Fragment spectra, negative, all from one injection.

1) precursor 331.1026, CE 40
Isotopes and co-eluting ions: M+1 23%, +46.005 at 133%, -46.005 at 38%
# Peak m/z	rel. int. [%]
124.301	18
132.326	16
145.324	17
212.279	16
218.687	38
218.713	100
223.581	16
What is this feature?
Best ion formula, uncertain: C14H19O9-. This ion alone may not settle the call. Some main peaks are unassigned, so the spectrum may be mixed. It comes off at 0.4 min.

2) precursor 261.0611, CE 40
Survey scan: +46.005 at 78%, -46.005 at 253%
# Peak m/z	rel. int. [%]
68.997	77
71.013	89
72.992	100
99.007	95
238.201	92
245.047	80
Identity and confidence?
Composition C10H13O8-; not identified further. This ion alone may not settle the call. Some main peaks are unassigned, so the spectrum may be mixed. It comes off at 0.3 min.

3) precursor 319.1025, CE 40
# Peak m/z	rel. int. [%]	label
64.895	23
99.008	100	C4H3O3-
272.967	24
277.743	26
309.382	24
What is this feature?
Best ion formula, uncertain: C13H19O9-. A better scan would help confirm this. The spectrum may be mixed. It comes off at 0.4 min.

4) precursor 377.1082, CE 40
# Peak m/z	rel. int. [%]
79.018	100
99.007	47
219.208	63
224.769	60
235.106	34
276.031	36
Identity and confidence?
Best ion formula, uncertain: C15H21O11-. A better scan would help confirm this. Some main peaks are unassigned, so the spectrum may be mixed. The spectrum may be mixed. It comes off at 0.4 min.

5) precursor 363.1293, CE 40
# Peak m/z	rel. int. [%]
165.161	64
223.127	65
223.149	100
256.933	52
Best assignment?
Best ion formula, uncertain: C15H23O10-. A better scan would help confirm this. Some main peaks are unassigned, so the spectrum may be mixed. The spectrum may be mixed. It comes off at 0.4 min.

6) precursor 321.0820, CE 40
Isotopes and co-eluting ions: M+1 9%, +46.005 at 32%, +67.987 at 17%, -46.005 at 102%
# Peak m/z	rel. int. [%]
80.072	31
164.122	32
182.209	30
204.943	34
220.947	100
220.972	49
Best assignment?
Composition C12H17O10-; not identified further. This ion alone may not settle the call. Some main peaks are unassigned, so the spectrum may be mixed. It comes off at 0.3 min.

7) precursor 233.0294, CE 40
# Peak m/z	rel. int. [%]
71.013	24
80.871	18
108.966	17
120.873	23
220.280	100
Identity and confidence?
Best ion formula, uncertain: C8H9O8-. This ion alone may not settle the call. The spectrum may be mixed. It comes off at 0.4 min.

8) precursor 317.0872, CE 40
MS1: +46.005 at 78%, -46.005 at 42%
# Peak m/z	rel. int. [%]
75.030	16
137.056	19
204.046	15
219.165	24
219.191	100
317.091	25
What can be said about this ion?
Best ion formula, uncertain: C13H17O9-. This ion alone may not settle the call. Some main peaks are unassigned, so the spectrum may be mixed. It comes off at 0.4 min.

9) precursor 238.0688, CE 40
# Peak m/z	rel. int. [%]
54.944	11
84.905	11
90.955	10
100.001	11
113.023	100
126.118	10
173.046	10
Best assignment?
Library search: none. Candidate ion formulas, none certain: C9H11F3NO3- (score 0.09, explains 56%). It comes off at 0.4 min.

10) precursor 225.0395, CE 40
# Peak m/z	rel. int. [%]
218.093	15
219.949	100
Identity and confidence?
Best ion formula, uncertain: C10H9O6-. This ion alone may not settle the call. Some main peaks are unassigned, so the spectrum may be mixed. The spectrum may be mixed. It comes off at 0.4 min.

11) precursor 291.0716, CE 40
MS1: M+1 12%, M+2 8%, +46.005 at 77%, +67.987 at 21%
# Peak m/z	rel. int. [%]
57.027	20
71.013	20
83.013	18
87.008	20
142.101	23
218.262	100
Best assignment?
Best ion formula, uncertain: C11H15O9-. This ion alone may not settle the call. Some main peaks are unassigned, so the spectrum may be mixed. It comes off at 0.3 min.

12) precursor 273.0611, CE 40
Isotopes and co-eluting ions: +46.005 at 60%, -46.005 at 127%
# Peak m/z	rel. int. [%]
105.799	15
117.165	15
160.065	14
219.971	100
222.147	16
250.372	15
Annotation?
Best ion formula, uncertain: C11H13O8-. This ion alone may not settle the call. Some main peaks are unassigned, so the spectrum may be mixed. It comes off at 0.4 min.

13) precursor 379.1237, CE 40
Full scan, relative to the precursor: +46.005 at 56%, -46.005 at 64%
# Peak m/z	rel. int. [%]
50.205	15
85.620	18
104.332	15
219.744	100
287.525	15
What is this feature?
Best ion formula, uncertain: C15H23O11-. This ion alone may not settle the call. Some main peaks are unassigned, so the spectrum may be mixed. It comes off at 0.4 min.

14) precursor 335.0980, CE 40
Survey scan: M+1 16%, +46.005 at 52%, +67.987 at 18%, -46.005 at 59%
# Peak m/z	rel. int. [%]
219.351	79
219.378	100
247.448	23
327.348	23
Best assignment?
Best ion formula, uncertain: C13H19O10-. This ion alone may not settle the call. Some main peaks are unassigned, so the spectrum may be mixed. It comes off at 0.4 min.

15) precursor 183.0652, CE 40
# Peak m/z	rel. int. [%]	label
55.018	35	C3H3O-
57.033	35	C3H5O-
59.012	40	C2H3O2-
68.997	41	C3HO2-
69.033	44	C4H5O-
79.018	50	C5H3O-
81.033	57	C5H5O-
83.013	50	C4H3O2-
85.028	42	C4H5O2- loss of C5H6O2
95.013	89	C5H3O2- loss of C4H8O2
97.028	49	C5H5O2- loss of C4H6O2
107.013	38
111.008	62	C5H3O3- loss of C4H8O
111.044	40	C6H7O2- loss of C3H4O2
123.008	48
124.987	46
125.023	51	C6H5O3- loss of C3H6O
140.034	35
152.982	48
155.034	43	C7H7O4- loss of C2H4
168.005	100
183.066	68	C9H11O4- precursor
What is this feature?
Best ion formula, uncertain: C9H11O4-. The spectrum may be mixed. It comes off at 0.4 min.

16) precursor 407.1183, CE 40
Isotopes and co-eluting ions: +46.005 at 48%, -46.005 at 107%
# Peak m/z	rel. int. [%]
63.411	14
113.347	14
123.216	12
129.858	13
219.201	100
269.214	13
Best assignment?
Best ion formula, uncertain: C16H23O12-. This ion alone may not settle the call. Some main peaks are unassigned, so the spectrum may be mixed. It comes off at 0.4 min.

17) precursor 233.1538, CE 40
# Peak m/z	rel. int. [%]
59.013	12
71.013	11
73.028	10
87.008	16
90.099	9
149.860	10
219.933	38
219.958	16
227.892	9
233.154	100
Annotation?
Composition C15H21O2-; not identified further. A better scan would help confirm this. The spectrum may be mixed. It comes off at 0.4 min.

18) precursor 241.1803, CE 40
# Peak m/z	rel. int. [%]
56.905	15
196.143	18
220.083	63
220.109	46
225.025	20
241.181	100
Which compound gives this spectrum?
Best ion formula, uncertain: C14H25O3-. A better scan would help confirm this. The spectrum may be mixed. It comes off at 0.4 min.

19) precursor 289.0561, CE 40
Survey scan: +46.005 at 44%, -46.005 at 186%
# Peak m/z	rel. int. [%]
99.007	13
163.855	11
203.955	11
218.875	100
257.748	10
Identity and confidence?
Reads as inorganic or metal-containing ion. It comes off at 0.4 min.

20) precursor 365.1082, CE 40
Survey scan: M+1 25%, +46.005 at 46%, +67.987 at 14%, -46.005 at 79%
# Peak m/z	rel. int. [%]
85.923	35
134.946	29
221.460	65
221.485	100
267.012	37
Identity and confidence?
Best ion formula, uncertain: C14H21O11-. This ion alone may not settle the call. Some main peaks are unassigned, so the spectrum may be mixed. It comes off at 0.4 min.

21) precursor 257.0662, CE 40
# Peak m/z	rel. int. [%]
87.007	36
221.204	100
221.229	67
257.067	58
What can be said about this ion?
Best ion formula, uncertain: C11H13O7-. This ion alone may not settle the call. The spectrum may be mixed. It comes off at 0.4 min.

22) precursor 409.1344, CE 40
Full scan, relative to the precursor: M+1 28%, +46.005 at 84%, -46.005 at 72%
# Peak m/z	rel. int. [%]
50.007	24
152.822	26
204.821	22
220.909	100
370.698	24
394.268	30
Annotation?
Best ion formula, uncertain: C16H25O12-. This ion alone may not settle the call. Some main peaks are unassigned, so the spectrum may be mixed. It comes off at 0.3 min.

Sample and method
Organism or sample type: Edwardsiella tarda
Mass spectrometer: Agilent 6470A
This injection: material: Bacterial cells; treatment: exogenous L-arginine; strain: ATCC 15947; time: 5 h; medium: M9 minimal medium; chromatography: Normal phase; Agilent ZORBAX Eclipse Plus C18 (100 x 2.1 mm, 3.5 µm)
Dataset: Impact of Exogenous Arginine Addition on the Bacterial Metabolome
